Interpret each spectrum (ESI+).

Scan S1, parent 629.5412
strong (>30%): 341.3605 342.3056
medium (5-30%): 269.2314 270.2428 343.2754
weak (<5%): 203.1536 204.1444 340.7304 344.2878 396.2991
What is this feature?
Best ion formula, uncertain: C41H71O4+. The selected precursor is its M+2 isotope peak. Retention 17.1 min.

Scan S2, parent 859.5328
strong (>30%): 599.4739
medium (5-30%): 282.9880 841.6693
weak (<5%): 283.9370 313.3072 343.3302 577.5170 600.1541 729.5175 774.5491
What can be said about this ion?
C45H80O13P+; most likely C45H79O13P as [M+H]+. No structure assigned. This scan alone may not settle the call. Retention 15.1 min.

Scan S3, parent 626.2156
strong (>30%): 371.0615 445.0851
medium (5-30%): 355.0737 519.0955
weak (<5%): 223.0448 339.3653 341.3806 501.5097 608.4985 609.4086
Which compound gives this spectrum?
Reads as siloxane background ion. This scan alone may not settle the call. Retention 16.4 min.

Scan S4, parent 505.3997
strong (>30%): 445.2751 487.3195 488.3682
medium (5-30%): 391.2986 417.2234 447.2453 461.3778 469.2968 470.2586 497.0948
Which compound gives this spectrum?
Best ion formula, uncertain: C30H53N2O4+. This scan alone may not settle the call. Retention 15.9 min.

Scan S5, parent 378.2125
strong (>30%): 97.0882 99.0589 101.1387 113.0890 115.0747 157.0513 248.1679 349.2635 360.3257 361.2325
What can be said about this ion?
Best ion formula, uncertain: C17H32NO8+. This scan alone may not settle the call. Retention 16.1 min.

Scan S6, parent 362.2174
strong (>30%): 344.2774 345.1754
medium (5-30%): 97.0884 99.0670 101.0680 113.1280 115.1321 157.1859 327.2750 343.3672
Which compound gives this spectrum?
The ion is C17H32NO7+. This scan alone may not settle the call. Retention 16.2 min.

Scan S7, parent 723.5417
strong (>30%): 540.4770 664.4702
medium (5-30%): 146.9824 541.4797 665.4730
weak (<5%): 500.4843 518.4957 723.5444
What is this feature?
Tentatively the lipid SM 34:2;O2 (C39H77N2O6P, [M+Na]+). Retention 16.4 min.
Peaks: m/z 723.5444 C39H77N2NaO6P+ (precursor) | m/z 664.4702 C36H68NNaO6P+ loss of C3H9N | m/z 146.9824 C2H5NaO4P+

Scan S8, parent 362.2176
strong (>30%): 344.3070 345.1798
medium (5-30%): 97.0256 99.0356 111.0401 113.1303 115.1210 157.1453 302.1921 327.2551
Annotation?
The ion is C17H32NO7+. This scan alone may not settle the call. Retention 15.8 min.

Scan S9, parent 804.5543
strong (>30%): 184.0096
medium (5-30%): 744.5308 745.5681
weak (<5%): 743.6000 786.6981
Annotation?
Best ion formula, uncertain: C46H79NO8P+. This scan alone may not settle the call. Retention 16.6 min.

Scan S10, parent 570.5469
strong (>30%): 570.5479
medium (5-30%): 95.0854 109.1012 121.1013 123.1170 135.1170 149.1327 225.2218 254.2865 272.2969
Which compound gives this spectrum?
Small ions: 149.1327 C11H17+, 135.1170 C10H15+, 123.1170 C9H15+, 121.1013 C9H13+, 109.1012 C8H13+, 95.0854 C7H11+. Retention 15.9 min.

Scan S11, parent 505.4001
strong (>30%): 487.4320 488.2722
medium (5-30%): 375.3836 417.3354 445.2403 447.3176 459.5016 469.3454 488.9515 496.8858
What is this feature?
Best ion formula, uncertain: C30H53N2O4+. This scan alone may not settle the call. Retention 15.4 min.

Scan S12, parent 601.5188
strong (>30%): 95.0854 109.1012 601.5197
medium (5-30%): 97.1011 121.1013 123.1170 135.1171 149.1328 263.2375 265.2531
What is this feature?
C39H69O4+; most likely C39H70O5 as [M+H-H2O]+. No structure assigned. Retention 15.4 min.
Peaks: m/z 601.5197 C39H69O4+ (precursor) | m/z 265.2531 C18H33O+ | m/z 263.2375 C18H31O+ | m/z 149.1328 C11H17+ | m/z 135.1171 C10H15+ | m/z 123.1170 C9H15+ | m/z 121.1013 C9H13+ | m/z 109.1012 C8H13+ | m/z 97.1011 C7H13+ | m/z 95.0854 C7H11+

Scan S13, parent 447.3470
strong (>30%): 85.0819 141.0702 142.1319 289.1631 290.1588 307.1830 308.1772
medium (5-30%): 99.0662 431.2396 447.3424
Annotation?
Best ion formula, uncertain: C28H47O4+. Much of the strong signal is not assigned to this ion. Retention 15.1 min.

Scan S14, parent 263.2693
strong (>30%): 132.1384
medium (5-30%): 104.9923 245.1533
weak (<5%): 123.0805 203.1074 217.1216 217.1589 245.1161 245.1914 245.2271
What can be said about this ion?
Best ion formula, uncertain: C14H35N2O2+. Retention 14.8 min.
Peaks: m/z 132.1384 C7H18NO+

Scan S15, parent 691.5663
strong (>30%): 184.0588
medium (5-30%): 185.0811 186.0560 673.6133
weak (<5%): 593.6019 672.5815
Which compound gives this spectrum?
Reads as inorganic or metal-containing ion. This scan alone may not settle the call. Retention 17.2 min.

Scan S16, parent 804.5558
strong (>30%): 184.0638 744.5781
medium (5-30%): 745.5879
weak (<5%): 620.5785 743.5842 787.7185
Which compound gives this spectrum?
Best ion formula, uncertain: C46H79NO8P+. This scan alone may not settle the call. Retention 17.2 min.

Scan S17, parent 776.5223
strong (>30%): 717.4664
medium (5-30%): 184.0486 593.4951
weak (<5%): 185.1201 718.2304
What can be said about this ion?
The ion is C42H76NNaO8P+. This scan alone may not settle the call. Retention 16.7 min.

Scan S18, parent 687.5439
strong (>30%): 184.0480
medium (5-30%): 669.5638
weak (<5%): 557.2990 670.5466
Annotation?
The ion is C38H76N2O6P+. This scan alone may not settle the call. Retention 15.4 min.

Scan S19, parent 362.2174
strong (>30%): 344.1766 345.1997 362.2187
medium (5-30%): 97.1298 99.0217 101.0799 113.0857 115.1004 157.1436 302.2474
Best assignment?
The ion is C17H32NO7+. This scan alone may not settle the call. Retention 15.0 min.

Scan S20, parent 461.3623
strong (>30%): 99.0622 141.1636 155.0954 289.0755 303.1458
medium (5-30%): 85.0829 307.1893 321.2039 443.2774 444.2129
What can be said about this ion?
Best ion formula, uncertain: C29H49O4+. This scan alone may not settle the call. Much of the strong signal is not assigned to this ion. Retention 16.9 min.

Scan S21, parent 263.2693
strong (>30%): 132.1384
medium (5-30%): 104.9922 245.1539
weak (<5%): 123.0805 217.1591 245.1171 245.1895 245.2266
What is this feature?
Best ion formula, uncertain: C14H35N2O2+. Retention 15.8 min.
Peaks: m/z 132.1384 C7H18NO+

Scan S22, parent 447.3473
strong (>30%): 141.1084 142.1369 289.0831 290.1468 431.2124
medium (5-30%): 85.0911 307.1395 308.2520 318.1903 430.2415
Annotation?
Best ion formula, uncertain: C28H47O4+. This scan alone may not settle the call. Much of the strong signal is not assigned to this ion. Retention 16.8 min.

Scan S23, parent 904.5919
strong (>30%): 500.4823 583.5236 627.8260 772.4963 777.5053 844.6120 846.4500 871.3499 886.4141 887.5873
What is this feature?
Best ion formula, uncertain: C47H87NO13P+. Retention 17.2 min.

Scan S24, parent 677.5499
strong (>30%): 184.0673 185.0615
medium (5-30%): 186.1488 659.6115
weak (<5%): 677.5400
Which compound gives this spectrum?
Best ion formula, uncertain: C37H76N2O6P+. The selected precursor is its M+2 isotope peak. Retention 16.1 min.

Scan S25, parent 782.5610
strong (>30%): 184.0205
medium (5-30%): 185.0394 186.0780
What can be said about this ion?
Best ion formula, uncertain: C44H79NO8P+. The selected precursor is its M+2 isotope peak. Retention 16.9 min.

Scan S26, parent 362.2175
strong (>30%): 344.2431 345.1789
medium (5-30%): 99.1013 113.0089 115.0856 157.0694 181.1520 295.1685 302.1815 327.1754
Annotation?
The ion is C17H32NO7+. This scan alone may not settle the call. Retention 15.4 min.

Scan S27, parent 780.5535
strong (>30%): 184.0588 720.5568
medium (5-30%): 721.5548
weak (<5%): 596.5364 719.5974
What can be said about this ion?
Best ion formula, uncertain: C44H79NO8P+. Retention 17.2 min.

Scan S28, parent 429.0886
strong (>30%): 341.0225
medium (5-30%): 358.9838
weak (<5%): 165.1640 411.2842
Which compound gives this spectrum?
Reads as siloxane background ion. This scan alone may not settle the call. Retention 16.5 min.

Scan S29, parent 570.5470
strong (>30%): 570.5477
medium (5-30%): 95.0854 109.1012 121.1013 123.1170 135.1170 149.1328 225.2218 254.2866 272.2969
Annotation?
Small ions: 149.1328 C11H17+, 135.1170 C10H15+, 123.1170 C9H15+, 121.1013 C9H13+, 109.1012 C8H13+, 95.0854 C7H11+. Retention 15.5 min.

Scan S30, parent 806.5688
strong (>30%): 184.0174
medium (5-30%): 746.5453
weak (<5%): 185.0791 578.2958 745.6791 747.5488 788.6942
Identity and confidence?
Best ion formula, uncertain: C46H81NO8P+. This scan alone may not settle the call. Retention 16.9 min.

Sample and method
Organism or sample type: Homo sapiens
Acquired on: LTQ Velos ETD
Method: LC-MS/MS lipidomics positive mode
Clinical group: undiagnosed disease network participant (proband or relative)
Material: blood plasma
Project: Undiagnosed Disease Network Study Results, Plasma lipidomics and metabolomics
